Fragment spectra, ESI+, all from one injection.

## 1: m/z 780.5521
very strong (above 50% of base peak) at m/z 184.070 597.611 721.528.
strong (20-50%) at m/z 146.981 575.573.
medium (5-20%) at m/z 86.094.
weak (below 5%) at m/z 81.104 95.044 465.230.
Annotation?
Ion formula probably C44H79NO8P+. This scan alone may not settle the call. Retention 1930 s.

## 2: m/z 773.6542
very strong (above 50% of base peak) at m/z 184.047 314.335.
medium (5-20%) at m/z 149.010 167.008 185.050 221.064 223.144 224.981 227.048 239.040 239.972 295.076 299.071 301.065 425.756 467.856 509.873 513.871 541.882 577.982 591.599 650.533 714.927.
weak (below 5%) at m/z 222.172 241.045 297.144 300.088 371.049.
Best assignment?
Ion formula probably C44H90N2O6P+. This scan alone may not settle the call. Much of the strong signal is not assigned to this ion. Retention 1929 s.

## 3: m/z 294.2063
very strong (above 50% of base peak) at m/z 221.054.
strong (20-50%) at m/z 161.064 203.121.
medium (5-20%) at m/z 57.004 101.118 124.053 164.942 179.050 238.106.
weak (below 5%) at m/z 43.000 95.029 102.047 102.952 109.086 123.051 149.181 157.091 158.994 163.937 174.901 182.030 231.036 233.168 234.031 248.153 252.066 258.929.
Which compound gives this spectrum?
Ion formula probably C17H28NO3+. Much of the strong signal is not assigned to this ion. Retention 1928 s.

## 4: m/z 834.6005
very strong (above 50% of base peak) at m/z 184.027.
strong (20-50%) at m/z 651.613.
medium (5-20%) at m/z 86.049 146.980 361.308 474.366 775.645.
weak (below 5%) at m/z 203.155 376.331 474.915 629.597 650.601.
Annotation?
A weak lead: PC 40:6, C48H84NO8P, [M+H]+. This scan alone may not settle the call. Confidence 0.60. Retention 1929 s.

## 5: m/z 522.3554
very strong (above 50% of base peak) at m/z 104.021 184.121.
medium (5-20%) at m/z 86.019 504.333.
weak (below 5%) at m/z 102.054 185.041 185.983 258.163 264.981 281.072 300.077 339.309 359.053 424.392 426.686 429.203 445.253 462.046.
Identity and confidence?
The ion is C26H53NO7P+. This scan alone may not settle the call. Much of the strong signal is not assigned to this ion. Retention 1930 s.

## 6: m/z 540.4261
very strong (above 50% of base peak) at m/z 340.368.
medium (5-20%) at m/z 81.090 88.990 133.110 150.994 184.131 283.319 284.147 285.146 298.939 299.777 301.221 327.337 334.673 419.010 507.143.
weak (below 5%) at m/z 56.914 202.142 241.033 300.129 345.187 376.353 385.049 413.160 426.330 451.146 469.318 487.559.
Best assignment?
Ion formula probably C31H58NO6+. Confidence 0.56. Retention 1926 s.

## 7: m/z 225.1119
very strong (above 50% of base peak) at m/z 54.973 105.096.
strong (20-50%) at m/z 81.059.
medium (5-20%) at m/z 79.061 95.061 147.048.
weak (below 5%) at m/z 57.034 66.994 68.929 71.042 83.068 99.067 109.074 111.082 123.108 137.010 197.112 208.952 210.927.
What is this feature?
The ion is C12H17O4+. This scan alone may not settle the call. Retention 1930 s.

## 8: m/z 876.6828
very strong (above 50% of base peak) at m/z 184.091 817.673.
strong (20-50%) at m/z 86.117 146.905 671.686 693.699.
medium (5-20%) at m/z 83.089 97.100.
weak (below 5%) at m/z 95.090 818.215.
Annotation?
The ion is C52H95NO7P+. This scan alone may not settle the call. Retention 1927 s.

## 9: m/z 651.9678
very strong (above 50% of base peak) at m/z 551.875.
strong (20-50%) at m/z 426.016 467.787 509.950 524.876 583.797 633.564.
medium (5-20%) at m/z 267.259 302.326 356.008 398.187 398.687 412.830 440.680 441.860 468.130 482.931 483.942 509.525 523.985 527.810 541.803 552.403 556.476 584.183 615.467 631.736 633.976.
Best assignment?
Reads as inorganic or metal-containing ion. Confidence 0.65. Retention 1927 s.

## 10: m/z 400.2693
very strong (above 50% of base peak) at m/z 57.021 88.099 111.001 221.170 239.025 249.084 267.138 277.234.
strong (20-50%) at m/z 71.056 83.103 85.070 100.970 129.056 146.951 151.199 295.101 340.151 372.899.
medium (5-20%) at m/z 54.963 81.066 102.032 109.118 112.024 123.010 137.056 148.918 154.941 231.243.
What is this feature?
Ion formula probably C21H38NO6+. Much of the strong signal is not assigned to this ion. Retention 1926 s.

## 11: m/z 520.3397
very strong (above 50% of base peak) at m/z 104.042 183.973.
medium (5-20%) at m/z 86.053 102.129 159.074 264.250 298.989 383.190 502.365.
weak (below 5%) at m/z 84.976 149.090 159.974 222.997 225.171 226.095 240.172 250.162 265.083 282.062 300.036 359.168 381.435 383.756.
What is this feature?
The ion is C26H51NO7P+. This scan alone may not settle the call. Much of the strong signal is not assigned to this ion. Retention 1931 s.

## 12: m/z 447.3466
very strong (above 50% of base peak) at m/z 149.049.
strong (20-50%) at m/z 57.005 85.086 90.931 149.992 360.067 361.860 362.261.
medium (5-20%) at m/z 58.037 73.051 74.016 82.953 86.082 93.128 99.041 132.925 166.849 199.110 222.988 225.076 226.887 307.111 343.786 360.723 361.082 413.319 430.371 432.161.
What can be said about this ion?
Ion formula probably C28H47O4+. Much of the strong signal is not assigned to this ion. Retention 1931 s.

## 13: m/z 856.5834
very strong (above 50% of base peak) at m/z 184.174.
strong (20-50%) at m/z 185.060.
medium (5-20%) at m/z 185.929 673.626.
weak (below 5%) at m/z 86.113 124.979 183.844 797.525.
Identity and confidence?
Ion formula probably C48H84NNaO8P+. This ion alone may not settle the call. Much of the strong signal is not assigned to this ion. Retention 1928 s.

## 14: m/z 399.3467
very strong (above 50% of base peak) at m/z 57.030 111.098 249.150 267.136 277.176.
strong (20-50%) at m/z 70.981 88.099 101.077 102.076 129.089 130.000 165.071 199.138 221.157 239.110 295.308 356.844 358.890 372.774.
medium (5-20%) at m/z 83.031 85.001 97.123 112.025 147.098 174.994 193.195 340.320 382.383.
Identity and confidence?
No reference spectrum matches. No confident formula. Retention 1931 s.

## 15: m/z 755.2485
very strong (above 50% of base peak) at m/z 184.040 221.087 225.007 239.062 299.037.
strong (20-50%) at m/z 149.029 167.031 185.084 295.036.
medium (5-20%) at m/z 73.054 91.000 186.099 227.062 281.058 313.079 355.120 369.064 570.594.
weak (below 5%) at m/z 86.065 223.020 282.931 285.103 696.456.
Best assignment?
Reads as siloxane background ion. This scan alone may not settle the call. Confidence 0.93. Retention 1931 s.

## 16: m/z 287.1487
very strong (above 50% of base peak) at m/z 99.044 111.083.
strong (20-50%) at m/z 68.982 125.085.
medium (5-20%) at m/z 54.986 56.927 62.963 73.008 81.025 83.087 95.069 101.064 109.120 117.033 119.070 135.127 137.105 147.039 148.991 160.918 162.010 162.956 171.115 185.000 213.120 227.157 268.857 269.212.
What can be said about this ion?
Fragment formulas: 119.070 C5H11O3+, 117.033 C8H5O+, 99.044 C5H7O2+. Ion formula probably C14H23O6+. Much of the strong signal is not assigned to this ion. Retention 1927 s.

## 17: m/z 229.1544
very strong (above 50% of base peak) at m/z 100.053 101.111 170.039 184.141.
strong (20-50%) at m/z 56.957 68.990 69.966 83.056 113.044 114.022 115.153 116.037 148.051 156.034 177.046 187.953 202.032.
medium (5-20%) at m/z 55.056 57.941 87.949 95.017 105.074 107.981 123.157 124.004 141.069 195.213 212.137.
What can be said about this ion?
Ion formula probably C11H21N2O3+. This scan alone may not settle the call. Much of the strong signal is not assigned to this ion. Retention 1931 s.

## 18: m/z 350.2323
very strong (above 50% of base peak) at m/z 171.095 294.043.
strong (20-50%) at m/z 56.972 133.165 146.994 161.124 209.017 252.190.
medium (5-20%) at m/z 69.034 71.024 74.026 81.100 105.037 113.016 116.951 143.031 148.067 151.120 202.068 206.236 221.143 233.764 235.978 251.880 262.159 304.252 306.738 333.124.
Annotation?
Main product ions: 262.159 C19H20N+, 69.034 C4H5O+. Ion formula probably C20H32NO4+. Much of the strong signal is not assigned to this ion. Retention 1930 s.

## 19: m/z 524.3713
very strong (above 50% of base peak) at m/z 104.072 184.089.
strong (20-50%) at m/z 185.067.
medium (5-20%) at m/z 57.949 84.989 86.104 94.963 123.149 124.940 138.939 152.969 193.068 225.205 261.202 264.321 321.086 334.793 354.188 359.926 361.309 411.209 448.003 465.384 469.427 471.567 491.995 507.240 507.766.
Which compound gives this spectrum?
Ion formula probably C26H55NO7P+. Retention 1927 s.

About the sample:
Species: Homo sapiens
MS platform: Orbitrap Eclipse
Method: MS/MS in quadrupole linear ion trap
Material: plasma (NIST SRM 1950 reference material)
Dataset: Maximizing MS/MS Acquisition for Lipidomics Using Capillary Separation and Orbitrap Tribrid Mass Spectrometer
Tags: lipidomics, nanoLC, tribrid instrument
MassIVE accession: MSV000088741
